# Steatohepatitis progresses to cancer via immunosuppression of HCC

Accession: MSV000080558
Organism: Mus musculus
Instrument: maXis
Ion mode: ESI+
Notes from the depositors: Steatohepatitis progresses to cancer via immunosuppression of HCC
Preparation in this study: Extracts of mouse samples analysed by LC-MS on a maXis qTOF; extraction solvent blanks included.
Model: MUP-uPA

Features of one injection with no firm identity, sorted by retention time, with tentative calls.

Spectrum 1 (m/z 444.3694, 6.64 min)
m/z 85.0279   18 "C4H5O2+", 95.0871   2 "C7H11+", 132.1024   2 "C6H14NO2+", 144.1051   2, 169.1944   2 "C12H25+", 175.1192   2, 286.1987   5 "C15H28NO4+", 300.2177   6 "C16H30NO4+", 316.1607   2, 337.1423   2, 367.2919   3, 426.3164   2, 433.7792   2, 441.7983   2, 442.2256   2, 442.3031   4, 442.3537   19, 444.3693   100 "C25H50NO5+ (precursor)".
-> Tentative composition C25H50NO5+. Confidence 0.60.

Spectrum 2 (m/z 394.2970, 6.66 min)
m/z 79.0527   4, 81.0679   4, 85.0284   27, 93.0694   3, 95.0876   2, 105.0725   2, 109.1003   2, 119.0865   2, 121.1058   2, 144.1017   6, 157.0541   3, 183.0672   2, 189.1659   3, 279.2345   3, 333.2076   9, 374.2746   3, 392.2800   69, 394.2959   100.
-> The ion is C23H40NO4+.

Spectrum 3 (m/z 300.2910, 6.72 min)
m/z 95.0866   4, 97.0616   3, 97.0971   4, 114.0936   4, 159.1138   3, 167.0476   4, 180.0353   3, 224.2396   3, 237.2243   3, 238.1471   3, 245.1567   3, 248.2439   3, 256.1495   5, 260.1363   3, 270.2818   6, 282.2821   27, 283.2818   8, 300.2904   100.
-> The ion is C18H38NO2+.

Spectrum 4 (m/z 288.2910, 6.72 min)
m/z 81.0718   8 "C6H9+", 95.0844   6 "C7H11+", 161.1278   6, 163.1476   5, 184.0840   7, 201.1639   6, 213.1136   6, 224.0949   6, 226.2524   10 "C15H32N+", 240.2704   21 "C16H34N+", 252.2739   16, 265.1662   9, 267.1170   11, 267.1476   13, 268.2678   11, 269.2730   7, 270.2814   100 "C17H36NO+", 288.2897   64 "C17H38NO2+ (precursor)".
-> Ion C17H38NO2+, likely [M+H]+ of C17H37NO2; structure open. Confidence 0.78.

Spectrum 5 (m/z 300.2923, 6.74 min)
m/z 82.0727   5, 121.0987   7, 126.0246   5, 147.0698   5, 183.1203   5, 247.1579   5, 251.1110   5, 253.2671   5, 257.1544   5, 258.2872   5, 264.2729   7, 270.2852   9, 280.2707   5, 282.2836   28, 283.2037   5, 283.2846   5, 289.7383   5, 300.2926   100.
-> Tentative composition C18H38NO2+.

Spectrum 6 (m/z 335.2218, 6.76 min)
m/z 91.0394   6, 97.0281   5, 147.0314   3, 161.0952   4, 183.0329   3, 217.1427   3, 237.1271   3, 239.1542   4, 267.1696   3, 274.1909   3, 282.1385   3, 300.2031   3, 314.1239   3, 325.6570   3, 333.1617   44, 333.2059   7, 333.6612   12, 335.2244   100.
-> Tentative composition C20H31O4+. This scan alone may not settle the call.

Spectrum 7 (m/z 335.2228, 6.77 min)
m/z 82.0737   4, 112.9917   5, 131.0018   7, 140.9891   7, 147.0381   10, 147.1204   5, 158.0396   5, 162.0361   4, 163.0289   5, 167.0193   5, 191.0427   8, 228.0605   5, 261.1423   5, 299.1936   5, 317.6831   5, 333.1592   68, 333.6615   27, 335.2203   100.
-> Tentative composition C20H31O4+.

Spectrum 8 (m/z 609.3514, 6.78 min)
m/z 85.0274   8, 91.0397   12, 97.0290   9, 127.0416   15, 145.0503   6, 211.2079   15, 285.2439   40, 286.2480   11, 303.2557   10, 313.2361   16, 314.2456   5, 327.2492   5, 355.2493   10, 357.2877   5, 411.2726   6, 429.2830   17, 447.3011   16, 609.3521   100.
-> Neutral losses: C6H10O5 to 447.3011, C6H12O6 to 429.2830, C12H20O10 to 285.2439. No formula scored well. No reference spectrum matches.

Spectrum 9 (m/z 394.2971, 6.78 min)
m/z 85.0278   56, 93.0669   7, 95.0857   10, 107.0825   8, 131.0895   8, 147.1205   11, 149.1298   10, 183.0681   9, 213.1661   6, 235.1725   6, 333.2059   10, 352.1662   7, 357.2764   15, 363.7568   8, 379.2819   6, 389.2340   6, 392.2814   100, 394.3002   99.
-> Tentative composition C23H40NO4+.

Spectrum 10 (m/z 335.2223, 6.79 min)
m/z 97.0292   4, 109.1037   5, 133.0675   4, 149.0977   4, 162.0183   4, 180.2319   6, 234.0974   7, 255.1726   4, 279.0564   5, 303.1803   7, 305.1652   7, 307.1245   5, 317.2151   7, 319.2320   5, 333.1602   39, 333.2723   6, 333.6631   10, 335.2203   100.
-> Tentative composition C20H31O4+. This scan alone may not settle the call.

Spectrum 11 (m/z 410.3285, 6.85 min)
m/z 135.1185   4 "C10H15+", 149.1331   4, 161.1345   7 "C12H17+", 175.1492   6 "C13H19+", 195.1422   4, 207.1375   4, 215.1799   5 "C16H23+", 221.1551   4, 229.1949   5, 337.2532   5, 339.2687   7 "C24H35O+", 355.2650   11, 357.2810   100 "C24H37O2+", 358.2842   18, 373.2770   8, 375.2897   5 "C24H39O3+", 408.3111   4, 410.3278   10 "C24H44NO4+ (precursor)".
-> [M+NH4]+ of C24H40O4; probably ChenoDeoxyCholic acid, CC(CCC(=O)O)C1CCC2C3C(O)CC4CC(O)CCC4(C)C3CCC12C or a near isomer. Confidence 0.84.
Possible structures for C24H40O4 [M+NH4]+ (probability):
- Deoxycholic acid, CC(CCC(=O)O)C1CCC2C3CCC4CC(O)CCC4(C)C3CC(O)C12C: 0.30
- ChenoDeoxyCholic acid, CC(CCC(=O)O)C1CCC2C3C(O)CC4CC(O)CCC4(C)C3CCC12C: 0.09
- Hyodeoxycholic acid, CC(CCC(=O)O)C1CCC2C3CC(O)C4CC(O)CCC4(C)C3CCC12C: 0.09
- CC(CCC(=O)O)C1CCC2C3CCC4CC(O)CCC4(C)C3C(O)CC12C: 0.05
- not listed: 0.47

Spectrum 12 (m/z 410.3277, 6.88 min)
m/z 135.1178   4, 147.1177   4, 161.1357   4, 175.1525   3, 195.1395   4, 215.1849   5, 229.2026   3, 261.1859   4, 337.2556   3, 339.2693   5 "C24H35O+", 355.2629   7, 357.2786   100 "C24H37O2+", 358.2866   17, 359.2851   4, 373.2727   5, 375.2920   12 "C24H39O3+", 408.3114   5, 410.3268   15 "C24H44NO4+ (precursor)".
-> [M+NH4]+ of C24H40O4; probably ChenoDeoxyCholic acid, CC(CCC(=O)O)C1CCC2C3C(O)CC4CC(O)CCC4(C)C3CCC12C or a near isomer. Class: Steroids and steroid derivatives. Confidence 0.84.
Possible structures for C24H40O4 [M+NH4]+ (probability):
- Deoxycholic acid, CC(CCC(=O)O)C1CCC2C3CCC4CC(O)CCC4(C)C3CC(O)C12C: 0.30
- ChenoDeoxyCholic acid, CC(CCC(=O)O)C1CCC2C3C(O)CC4CC(O)CCC4(C)C3CCC12C: 0.09
- Hyodeoxycholic acid, CC(CCC(=O)O)C1CCC2C3CC(O)C4CC(O)CCC4(C)C3CCC12C: 0.09
- CC(CCC(=O)O)C1CCC2C3CCC4CC(O)CCC4(C)C3C(O)CC12C: 0.05
- not listed: 0.47

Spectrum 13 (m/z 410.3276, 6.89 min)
m/z 119.0834   3, 147.1178   4, 149.1333   3, 161.1339   4, 163.1485   3, 195.1352   3, 329.2471   4, 337.2516   3, 339.2693   5 "C24H35O+", 355.2658   5, 357.2804   100 "C24H37O2+", 358.2822   21, 359.2850   4, 373.2748   10, 375.2891   11 "C24H39O3+", 376.2939   6, 408.3130   6, 410.3299   15 "C24H44NO4+ (precursor)".
-> [M+NH4]+ of C24H40O4; probably ChenoDeoxyCholic acid, CC(CCC(=O)O)C1CCC2C3C(O)CC4CC(O)CCC4(C)C3CCC12C or a near isomer. Confidence 0.83.
Possible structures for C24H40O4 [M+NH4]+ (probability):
- Deoxycholic acid, CC(CCC(=O)O)C1CCC2C3CCC4CC(O)CCC4(C)C3CC(O)C12C: 0.30
- ChenoDeoxyCholic acid, CC(CCC(=O)O)C1CCC2C3C(O)CC4CC(O)CCC4(C)C3CCC12C: 0.09
- Hyodeoxycholic acid, CC(CCC(=O)O)C1CCC2C3CC(O)C4CC(O)CCC4(C)C3CCC12C: 0.09
- CC(CCC(=O)O)C1CCC2C3CCC4CC(O)CCC4(C)C3C(O)CC12C: 0.05
- not listed: 0.47

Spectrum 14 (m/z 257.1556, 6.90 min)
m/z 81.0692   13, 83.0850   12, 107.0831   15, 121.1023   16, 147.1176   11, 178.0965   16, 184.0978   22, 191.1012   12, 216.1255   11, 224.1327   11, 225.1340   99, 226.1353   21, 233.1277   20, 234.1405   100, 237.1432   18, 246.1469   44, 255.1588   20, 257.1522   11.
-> Small ions: 121.1023 C9H13+, 83.0850 C6H11+. No formula scored well. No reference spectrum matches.

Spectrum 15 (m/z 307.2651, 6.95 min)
m/z 79.0531   22 "C6H7+", 81.0715   15 "C6H9+", 95.0844   45 "C7H11+", 97.0989   11, 107.0850   12 "C8H11+", 109.0998   13 "C8H13+", 123.0799   10 "C8H11O+", 123.1170   16 "C9H15+", 137.1324   31 "C10H17+", 145.1025   15 "C11H13+", 153.1277   11 "C10H17O+", 173.1329   23, 177.1276   16 "C12H17O+", 179.1428   17 "C12H19O+", 244.2229   12, 251.2056   19, 261.2202   40 "C18H29O+", 307.2638   100 "C20H35O2+ (precursor)".
-> Tentatively the lipid FA 18:3 ethyl ester (C20H34O2, [M+H]+). Confidence 0.61.

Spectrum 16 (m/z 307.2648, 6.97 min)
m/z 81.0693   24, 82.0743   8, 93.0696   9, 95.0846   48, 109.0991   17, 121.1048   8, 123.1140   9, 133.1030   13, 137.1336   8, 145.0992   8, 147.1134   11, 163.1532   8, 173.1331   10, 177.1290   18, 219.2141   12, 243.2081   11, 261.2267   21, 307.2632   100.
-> Small ions: 137.1336 C10H17+. No formula scored well. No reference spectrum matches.

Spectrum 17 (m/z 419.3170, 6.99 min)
m/z 129.0692   10 "C10H9+", 129.0902   14 "C7H13O2+", 133.1019   23 "C10H13+", 143.0843   11 "C11H11+", 147.1178   16 "C11H15+", 159.1170   22 "C12H15+", 173.1341   11 "C13H17+", 187.1503   10 "C14H19+", 199.1479   18 "C15H19+", 235.1711   10 "C15H23O2+", 337.2529   22 "C24H33O+", 355.2595   16, 358.2782   11, 383.2946   87 "C26H39O2+", 384.2975   25, 401.3049   100 "C26H41O3+", 402.3116   21, 419.3130   80 "C26H43O4+ (precursor)".
-> Ion C26H43O4+, likely [M+H]+ of C26H42O4; structure open. Confidence 0.88.

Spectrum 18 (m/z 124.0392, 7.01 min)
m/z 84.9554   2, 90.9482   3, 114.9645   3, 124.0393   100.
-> Tentative composition C6H6NO2+.

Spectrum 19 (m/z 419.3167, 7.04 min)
m/z 85.0276   9 "C4H5O2+", 119.0867   10 "C9H11+", 133.1021   10 "C10H13+", 134.0283   15, 147.1197   11, 159.1167   20 "C12H15+", 161.1325   9 "C12H17+", 173.1352   13, 199.1505   15 "C15H19+", 201.1636   10 "C15H21+", 337.2525   19 "C24H33O+", 355.2624   14 "C24H35O2+", 383.2961   86 "C26H39O2+", 384.2995   13, 401.3054   100 "C26H41O3+", 402.3068   25, 417.3433   31, 419.3140   73 "C26H43O4+ (precursor)".
-> Ion C26H43O4+, likely [M+H]+ of C26H42O4; structure open. Confidence 0.88.

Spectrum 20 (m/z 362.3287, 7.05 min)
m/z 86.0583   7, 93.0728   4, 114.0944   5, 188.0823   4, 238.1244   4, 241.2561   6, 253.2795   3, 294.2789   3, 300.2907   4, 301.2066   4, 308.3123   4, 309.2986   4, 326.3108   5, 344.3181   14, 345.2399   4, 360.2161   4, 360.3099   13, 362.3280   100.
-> Tentative composition C20H44NO4+.

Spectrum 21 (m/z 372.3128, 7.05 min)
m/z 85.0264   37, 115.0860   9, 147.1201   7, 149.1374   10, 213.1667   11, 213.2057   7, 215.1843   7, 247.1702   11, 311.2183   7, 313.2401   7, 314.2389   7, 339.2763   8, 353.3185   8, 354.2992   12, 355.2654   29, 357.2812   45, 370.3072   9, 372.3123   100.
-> The ion is C21H42NO4+. This scan alone may not settle the call. Some main peaks are unassigned, so the spectrum may be mixed.

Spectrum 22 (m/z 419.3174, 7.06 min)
m/z 85.0271   7 "C4H5O2+", 133.1006   12 "C10H13+", 134.0263   8, 143.0865   8 "C11H11+", 159.1177   13 "C12H15+", 161.1342   9 "C12H17+", 173.1374   9, 187.1492   7 "C14H19+", 201.1674   8, 213.1667   17 "C16H21+", 337.2531   10 "C24H33O+", 355.2672   10 "C24H35O2+", 383.2946   57 "C26H39O2+", 384.3053   13, 401.3061   100 "C26H41O3+", 402.3109   21, 417.3420   38, 419.3181   56 "C26H43O4+ (precursor)".
-> Ion C26H43O4+, likely [M+H]+ of C26H42O4; structure open. Confidence 0.86.

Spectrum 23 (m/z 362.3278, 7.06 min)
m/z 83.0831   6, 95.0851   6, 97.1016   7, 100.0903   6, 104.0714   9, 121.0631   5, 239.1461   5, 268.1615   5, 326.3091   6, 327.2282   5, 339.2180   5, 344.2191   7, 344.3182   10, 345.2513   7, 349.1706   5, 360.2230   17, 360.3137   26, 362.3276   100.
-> Tentative composition C20H44NO4+.

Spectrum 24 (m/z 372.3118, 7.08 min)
m/z 85.0273   88 "C4H5O2+", 115.0874   9, 118.0876   21 "C5H12NO2+", 121.0988   8, 135.1186   13 "C10H15+", 145.1061   13, 147.1183   10 "C11H15+", 173.1311   8 "C13H17+", 189.1658   11 "C14H21+", 277.7430   8, 313.2338   17, 336.2945   17 "C21H38NO2+", 355.2723   15, 356.2112   8, 356.2730   8, 357.2791   25, 370.2990   23, 372.3139   100 "C21H42NO4+ (precursor)".
-> Tentative composition C21H42NO4+. Confidence 0.61.

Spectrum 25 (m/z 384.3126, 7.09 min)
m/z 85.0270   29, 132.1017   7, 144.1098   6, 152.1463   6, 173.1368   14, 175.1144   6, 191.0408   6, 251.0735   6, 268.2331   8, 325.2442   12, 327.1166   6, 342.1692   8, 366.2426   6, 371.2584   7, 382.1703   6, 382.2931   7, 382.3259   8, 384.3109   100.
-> Tentative composition C22H42NO4+. This scan alone may not settle the call.
